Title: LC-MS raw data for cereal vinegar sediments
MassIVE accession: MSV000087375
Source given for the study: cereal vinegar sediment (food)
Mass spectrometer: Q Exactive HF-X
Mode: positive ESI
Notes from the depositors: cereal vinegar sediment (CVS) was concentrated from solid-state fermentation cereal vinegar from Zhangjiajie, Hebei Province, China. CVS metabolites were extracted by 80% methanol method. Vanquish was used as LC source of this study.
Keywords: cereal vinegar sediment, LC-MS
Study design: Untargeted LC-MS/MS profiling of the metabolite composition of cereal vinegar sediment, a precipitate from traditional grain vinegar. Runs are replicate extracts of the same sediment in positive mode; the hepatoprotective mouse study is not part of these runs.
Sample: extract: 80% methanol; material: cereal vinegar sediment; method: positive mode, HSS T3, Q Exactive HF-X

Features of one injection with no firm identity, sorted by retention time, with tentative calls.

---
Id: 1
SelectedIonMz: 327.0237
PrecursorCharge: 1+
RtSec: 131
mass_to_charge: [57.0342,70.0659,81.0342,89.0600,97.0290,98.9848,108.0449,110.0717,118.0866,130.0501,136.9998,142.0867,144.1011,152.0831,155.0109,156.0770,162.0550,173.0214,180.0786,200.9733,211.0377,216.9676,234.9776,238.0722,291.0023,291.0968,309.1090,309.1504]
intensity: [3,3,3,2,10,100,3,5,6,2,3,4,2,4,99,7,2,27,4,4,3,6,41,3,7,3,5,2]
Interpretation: Ion C6H17O11P2+, likely [M+H]+ of C6H16O11P2; structure open. Likely class: Glycerophospholipids. Confidence 0.85.
Candidates for C6H16O11P2 [M+H]+, with the chance of each: O=P(O)(O)OCC(O)COP(=O)(O)OCC(O)CO, p=0.32 | O=P(O)(O)OCC(CO)OP(=O)(O)OCC(O)CO, p=0.26 | O=P(O)(O)OCC(O)COC(CO)COP(=O)(O)O, p=0.06 | other, p=0.36
Peak assignments: 97.0290 C5H5O2+ | 98.9848 H4O4P+ | 155.0109 C3H8O5P+ (loss of C3H9O6P) | 173.0214 C3H10O6P+ (loss of C3H7O5P) | 216.9676 C3H7O7P2+ (loss of C3H10O4) | 234.9776 C3H9O8P2+ (loss of C3H8O3)

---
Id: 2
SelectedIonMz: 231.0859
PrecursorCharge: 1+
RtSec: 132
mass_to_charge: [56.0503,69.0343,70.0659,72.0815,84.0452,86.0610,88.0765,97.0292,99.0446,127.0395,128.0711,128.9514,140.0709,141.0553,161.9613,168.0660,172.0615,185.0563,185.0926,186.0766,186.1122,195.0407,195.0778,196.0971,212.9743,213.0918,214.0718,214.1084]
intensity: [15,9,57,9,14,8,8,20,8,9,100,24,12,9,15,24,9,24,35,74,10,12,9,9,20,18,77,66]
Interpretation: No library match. Formula: undetermined. Low-mass fragments fit 172.0615 C7H10NO4+, 168.0660 C8H10NO3+, 141.0553 C7H9O3+, 140.0709 C7H10NO2+, 128.0711 C6H10NO2+, 127.0395 C6H7O3+, 99.0446 C5H7O2+, 97.0292 C5H5O2+, 88.0765 C4H10NO+, 84.0452 C4H6NO+, 72.0815 C4H10N+, 70.0659 C4H8N+, 69.0343 C4H5O+.

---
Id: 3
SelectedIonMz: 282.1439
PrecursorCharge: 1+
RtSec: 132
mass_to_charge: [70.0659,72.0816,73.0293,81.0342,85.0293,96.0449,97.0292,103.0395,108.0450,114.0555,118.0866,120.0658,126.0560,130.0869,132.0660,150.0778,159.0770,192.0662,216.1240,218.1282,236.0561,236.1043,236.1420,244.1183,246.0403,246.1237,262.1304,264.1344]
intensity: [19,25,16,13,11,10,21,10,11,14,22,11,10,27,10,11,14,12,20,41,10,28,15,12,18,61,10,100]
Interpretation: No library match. Formula: undetermined. Precursor loses H2O to 264.1344, 2 H2O to 246.1237, C2H6O to 236.1043, CH2O2 + H2O to 218.1282. Low-mass fragments fit 159.0770 C6H11N2O3+, 150.0778 C6H8N5+, 132.0660 C5H10NO3+, 130.0869 C6H12NO2+, 126.0560 C6H8NO2+, 120.0658 C4H10NO3+, 118.0866 C5H12NO2+, 114.0555 C5H8NO2+, 108.0450 C6H6NO+, 103.0395 C4H7O3+, 97.0292 C5H5O2+, 96.0449 C5H6NO+, 85.0293 C4H5O2+, 81.0342 C5H5O+, 72.0816 C4H10N+, 70.0659 C4H8N+.

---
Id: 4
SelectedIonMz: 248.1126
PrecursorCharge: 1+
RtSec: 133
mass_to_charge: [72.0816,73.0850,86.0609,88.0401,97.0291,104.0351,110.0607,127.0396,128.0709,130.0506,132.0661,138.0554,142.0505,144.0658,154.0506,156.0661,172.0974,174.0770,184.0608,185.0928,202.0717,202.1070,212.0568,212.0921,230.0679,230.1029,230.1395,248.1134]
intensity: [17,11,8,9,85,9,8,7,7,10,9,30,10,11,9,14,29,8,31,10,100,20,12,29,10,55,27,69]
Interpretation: Ion C10H18NO6+, likely [M+H]+ of C10H17NO6; structure open. Confidence 0.78.
Peak assignments: 72.0816 C4H10N+ (loss of C6H8O6) | 86.0609 C4H8NO+ (loss of C6H10O5) | 88.0401 C3H6NO2+ (loss of C7H12O4) | 97.0291 C5H5O2+ (loss of C5H13NO4) | 104.0351 C3H6NO3+ (loss of C7H12O3) | 110.0607 C6H8NO+ (loss of C4H10O5) | 127.0396 C6H7O3+ (loss of C4H11NO3) | 128.0709 C6H10NO2+ (loss of C4H8O4) | 130.0506 C5H8NO3+ (loss of C5H10O3) | 132.0661 C5H10NO3+ (loss of C5H8O3) | 138.0554 C7H8NO2+ (loss of C3H10O4) | 142.0505 C6H8NO3+ (loss of C4H10O3) | 144.0658 C6H10NO3+ (loss of C4H8O3) | 154.0506 C7H8NO3+ (loss of C3H10O3) | 156.0661 C7H10NO3+ (loss of C3H8O3) | 172.0974 C8H14NO3+ (loss of C2H4O3) | 174.0770 C7H12NO4+ (loss of C3H6O2) | 184.0608 C8H10NO4+ (loss of C2H8O2) | 202.0717 C8H12NO5+ (loss of C2H6O) | 212.0921 C10H14NO4+ (loss of 2 H2O) | 230.1029 C10H16NO5+ (loss of H2O) | 248.1134 C10H18NO6+ (precursor)

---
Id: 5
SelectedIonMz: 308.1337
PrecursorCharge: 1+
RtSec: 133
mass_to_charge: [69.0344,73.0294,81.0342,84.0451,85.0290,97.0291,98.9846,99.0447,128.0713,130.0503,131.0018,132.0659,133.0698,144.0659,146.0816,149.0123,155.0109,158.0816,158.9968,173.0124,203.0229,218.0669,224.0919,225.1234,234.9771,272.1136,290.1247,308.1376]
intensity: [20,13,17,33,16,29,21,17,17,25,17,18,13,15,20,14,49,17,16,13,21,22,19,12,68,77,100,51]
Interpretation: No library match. Formula: undetermined. Precursor loses H2O to 290.1247, 2 H2O to 272.1136, C6H10O5 to 146.0816, C6H12O6 to 128.0713. Low-mass fragments fit 158.0816 C7H12NO3+, 146.0816 C6H12NO3+, 144.0659 C6H10NO3+, 132.0659 C5H10NO3+, 130.0503 C5H8NO3+, 128.0713 C6H10NO2+, 99.0447 C5H7O2+, 97.0291 C5H5O2+, 85.0290 C4H5O2+, 84.0451 C4H6NO+, 81.0342 C5H5O+, 69.0344 C4H5O+.

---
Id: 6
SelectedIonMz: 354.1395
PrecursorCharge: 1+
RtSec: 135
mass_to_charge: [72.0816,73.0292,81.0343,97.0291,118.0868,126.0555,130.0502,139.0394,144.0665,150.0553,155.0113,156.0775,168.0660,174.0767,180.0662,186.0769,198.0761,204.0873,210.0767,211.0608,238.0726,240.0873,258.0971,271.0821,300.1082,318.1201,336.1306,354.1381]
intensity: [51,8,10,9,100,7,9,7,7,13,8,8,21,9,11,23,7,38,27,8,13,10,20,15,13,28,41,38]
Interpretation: Ion C13H24NO10+, likely [M+H]+ of C13H23NO10; structure open. Confidence 0.89.
Peak assignments: 72.0816 C4H10N+ | 73.0292 C3H5O2+ | 81.0343 C5H5O+ | 97.0291 C5H5O2+ | 118.0868 C5H12NO2+ | 126.0555 C6H8NO2+ | 130.0502 C5H8NO3+ | 139.0394 C7H7O3+ | 144.0665 C6H10NO3+ | 150.0553 C8H8NO2+ | 168.0660 C8H10NO3+ (loss of C5H14O7) | 174.0767 C7H12NO4+ (loss of C6H12O6) | 180.0662 C9H10NO3+ (loss of C4H14O7) | 186.0769 C8H12NO4+ (loss of C5H12O6) | 204.0873 C8H14NO5+ (loss of C5H10O5) | 210.0767 C10H12NO4+ (loss of C3H12O6) | 211.0608 C10H11O5+ (loss of C3H13NO5) | 238.0726 C11H12NO5+ (loss of C2H12O5) | 240.0873 C11H14NO5+ (loss of C2H10O5) | 271.0821 C12H15O7+ (loss of CH9NO3) | 300.1082 C13H18NO7+ (loss of 3 H2O) | 318.1201 C13H20NO8+ (loss of 2 H2O) | 336.1306 C13H22NO9+ (loss of H2O) | 354.1381 C13H24NO10+ (precursor)

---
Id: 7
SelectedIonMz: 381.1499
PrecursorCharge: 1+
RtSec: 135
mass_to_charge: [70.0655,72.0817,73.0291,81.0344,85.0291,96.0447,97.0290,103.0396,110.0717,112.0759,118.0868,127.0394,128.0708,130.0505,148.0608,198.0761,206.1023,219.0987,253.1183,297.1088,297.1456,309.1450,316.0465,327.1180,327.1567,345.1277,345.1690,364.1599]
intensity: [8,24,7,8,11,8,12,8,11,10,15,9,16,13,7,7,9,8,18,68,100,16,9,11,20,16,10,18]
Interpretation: Tentative composition C14H25N2O10+. This scan alone may not settle the call.

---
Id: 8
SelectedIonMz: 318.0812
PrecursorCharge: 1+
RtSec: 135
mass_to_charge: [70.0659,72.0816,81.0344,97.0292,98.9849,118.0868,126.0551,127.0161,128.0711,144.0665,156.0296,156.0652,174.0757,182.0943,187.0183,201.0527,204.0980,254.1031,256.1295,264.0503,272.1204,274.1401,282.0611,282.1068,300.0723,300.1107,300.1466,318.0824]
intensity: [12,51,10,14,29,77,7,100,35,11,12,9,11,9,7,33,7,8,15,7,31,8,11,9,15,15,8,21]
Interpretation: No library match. Formula: undetermined. Precursor loses H2O to 300.0723, 2 H2O to 282.0611, C6H10O5 to 156.0296. Low-mass fragments fit 144.0665 C6H10NO3+, 128.0711 C6H10NO2+, 126.0551 C6H8NO2+, 118.0868 C5H12NO2+, 97.0292 C5H5O2+, 81.0344 C5H5O+, 72.0816 C4H10N+, 70.0659 C4H8N+.
